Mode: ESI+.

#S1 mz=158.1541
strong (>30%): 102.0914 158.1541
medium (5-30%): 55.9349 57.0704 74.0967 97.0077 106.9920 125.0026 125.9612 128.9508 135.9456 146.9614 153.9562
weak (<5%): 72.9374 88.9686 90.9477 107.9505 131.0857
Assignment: C9H20NO+; most likely C9H19NO as [M+H]+. No structure assigned. Elutes at 170 s.

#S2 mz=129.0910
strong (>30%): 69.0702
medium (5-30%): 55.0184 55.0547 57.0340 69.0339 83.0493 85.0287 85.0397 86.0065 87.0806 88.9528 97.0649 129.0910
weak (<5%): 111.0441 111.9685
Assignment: C7H13O2+; most likely C7H12O2 as [M+H]+. No structure assigned. Confidence 0.76. Elutes at 170 s.
Annotated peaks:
  129.0910: C7H13O2+ precursor
  97.0649: C6H9O+ (CH4O lost)
  87.0806: C5H11O+ (C2H2O lost)
  85.0287: C4H5O2+ (C3H8 lost)
  83.0493: C5H7O+ (C2H6O lost)
  69.0702: C5H9+ (C2H4O2 lost)
  69.0339: C4H5O+ (C3H8O lost)
  57.0340: C3H5O+ (C4H8O lost)
  55.0547: C4H7+ (C3H6O2 lost)
  55.0184: C3H3O+ (C4H10O lost)

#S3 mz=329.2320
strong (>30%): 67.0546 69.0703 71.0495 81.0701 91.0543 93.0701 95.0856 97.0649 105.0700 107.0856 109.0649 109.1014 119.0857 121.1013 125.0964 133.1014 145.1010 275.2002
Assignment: C18H33O5+; most likely C18H32O5 as [M+H]+. No structure assigned. Confidence 0.82. Elutes at 170 s.
Annotated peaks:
  275.2002: C18H27O2+ (3 H2O lost)
  145.1010: C11H13+ (C7H20O5 lost)
  133.1014: C10H13+ (C8H20O5 lost)
  125.0964: C8H13O+
  121.1013: C9H13+
  119.0857: C9H11+
  109.1014: C8H13+
  109.0649: C7H9O+
  107.0856: C8H11+
  105.0700: C8H9+
  97.0649: C6H9O+
  95.0856: C7H11+
  93.0701: C7H9+
  91.0543: C7H7+
  81.0701: C6H9+
  71.0495: C4H7O+
  69.0703: C5H9+
  67.0546: C5H7+

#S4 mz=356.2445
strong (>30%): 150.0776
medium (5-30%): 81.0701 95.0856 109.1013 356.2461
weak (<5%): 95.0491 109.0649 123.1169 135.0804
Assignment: Tentative composition C19H34NO5+. A better scan would help confirm this. Much of the strong signal is not assigned to this ion. Elutes at 170 s.

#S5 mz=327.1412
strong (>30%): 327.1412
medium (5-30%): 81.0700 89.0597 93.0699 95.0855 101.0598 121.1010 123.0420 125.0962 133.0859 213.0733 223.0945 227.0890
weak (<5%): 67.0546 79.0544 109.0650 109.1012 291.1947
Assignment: C14H24NaO7+; most likely C14H24O7 as [M+Na]+. No structure assigned. Confidence 0.83. Elutes at 171 s.
Annotated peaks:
  327.1412: C14H24NaO7+ precursor
  227.0890: C9H16NaO5+ (C5H8O2 lost)
  223.0945: C10H16NaO4+ (C4H8O3 lost)
  213.0733: C8H14NaO5+ (C6H10O2 lost)
  133.0859: C6H13O3+ (C8H11NaO4 lost)
  125.0962: C8H13O+
  123.0420: C5H8NaO2+
  121.1010: C9H13+
  109.1012: C8H13+
  109.0650: C7H9O+
  101.0598: C5H9O2+
  95.0855: C7H11+
  93.0699: C7H9+
  89.0597: C4H9O2+
  81.0700: C6H9+
  79.0544: C6H7+
  67.0546: C5H7+

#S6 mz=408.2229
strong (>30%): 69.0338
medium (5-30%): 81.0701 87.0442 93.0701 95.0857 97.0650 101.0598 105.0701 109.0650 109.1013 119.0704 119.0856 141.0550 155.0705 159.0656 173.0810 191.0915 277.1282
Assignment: Tentative composition C18H34NO9+. Confidence 0.59. Elutes at 172 s.
Annotated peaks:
  277.1282: C12H21O7+ (C6H13NO2 lost)
  191.0915: C8H15O5+
  173.0810: C8H13O4+
  159.0656: C7H11O4+
  155.0705: C8H11O3+
  141.0550: C7H9O3+
  119.0856: C9H11+
  119.0704: C5H11O3+
  109.1013: C8H13+
  109.0650: C7H9O+
  105.0701: C8H9+
  101.0598: C5H9O2+
  97.0650: C6H9O+
  95.0857: C7H11+
  93.0701: C7H9+
  87.0442: C4H7O2+
  81.0701: C6H9+
  69.0338: C4H5O+

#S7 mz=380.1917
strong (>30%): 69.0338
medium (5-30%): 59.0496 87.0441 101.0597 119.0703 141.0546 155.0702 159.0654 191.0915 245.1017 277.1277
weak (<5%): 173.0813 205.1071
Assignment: C16H30NO9+; most likely C16H26O9 as [M+NH4]+. No structure assigned. Confidence 0.90. Elutes at 173 s.
Candidates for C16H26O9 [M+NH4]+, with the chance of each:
  CC(O)CC(=O)OC(C)CC(=O)OC(C)CC(=O)OC(C)CC(=O)O 42%
  something else 58%
Annotated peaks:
  277.1277: C12H21O7+ (C4H9NO2 lost)
  245.1017: C11H17O6+ (C5H13NO3 lost)
  205.1071: C9H17O5+ (C7H13NO4 lost)
  191.0915: C8H15O5+ (C8H15NO4 lost)
  173.0813: C8H13O4+
  159.0654: C7H11O4+
  155.0702: C8H11O3+
  141.0546: C7H9O3+
  119.0703: C5H11O3+
  101.0597: C5H9O2+
  87.0441: C4H7O2+
  69.0338: C4H5O+
  59.0496: C3H7O+

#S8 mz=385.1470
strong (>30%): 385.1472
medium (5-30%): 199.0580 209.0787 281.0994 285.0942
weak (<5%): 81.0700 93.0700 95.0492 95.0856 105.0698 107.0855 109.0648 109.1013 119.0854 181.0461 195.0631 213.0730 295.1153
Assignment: Tentative composition C16H26NaO9+. A better scan would help confirm this. Confidence 0.69. Elutes at 173 s.
Annotated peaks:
  385.1472: C16H26NaO9+ precursor
  295.1153: C13H20NaO6+ (C3H6O3 lost)
  285.0942: C11H18NaO7+ (C5H8O2 lost)
  281.0994: C12H18NaO6+ (C4H8O3 lost)
  213.0730: C8H14NaO5+ (C8H12O4 lost)
  209.0787: C9H14NaO4+ (C7H12O5 lost)
  199.0580: C7H12NaO5+ (C9H14O4 lost)
  195.0631: C8H12NaO4+ (C8H14O5 lost)
  119.0854: C9H11+
  109.1013: C8H13+
  109.0648: C7H9O+
  107.0855: C8H11+
  105.0698: C8H9+
  95.0856: C7H11+
  95.0492: C6H7O+
  93.0700: C7H9+
  81.0700: C6H9+

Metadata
Source given for the study: environmental samples
Mass spectrometer: Q Exactive
Preparation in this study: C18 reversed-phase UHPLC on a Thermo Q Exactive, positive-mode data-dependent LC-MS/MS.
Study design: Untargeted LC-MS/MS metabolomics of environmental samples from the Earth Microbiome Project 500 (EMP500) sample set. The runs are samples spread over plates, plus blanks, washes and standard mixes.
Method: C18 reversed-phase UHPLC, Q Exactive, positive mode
Data set: EMP 500 Metabolomics
